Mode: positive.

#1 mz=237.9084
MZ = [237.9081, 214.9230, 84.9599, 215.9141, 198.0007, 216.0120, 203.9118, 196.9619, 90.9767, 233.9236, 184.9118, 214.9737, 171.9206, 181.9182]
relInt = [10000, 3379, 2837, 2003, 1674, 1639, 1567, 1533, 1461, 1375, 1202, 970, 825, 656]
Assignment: Reads as inorganic or metal-containing ion. (p = 0.80). Elutes at 13.4 min.

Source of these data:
Source given for the study: environmental samples
Mass spectrometer: Q Exactive
Preparation in this study: Seawater extracted on PPL solid-phase cartridges, eluted with methanol; LC-MS/MS in positive mode on a Q Exactive.
Method: positive mode
Extract: PPL solid-phase extraction
Material: seawater dissolved organic matter
Title: Marine DOM Hawaii K-Bay Survey
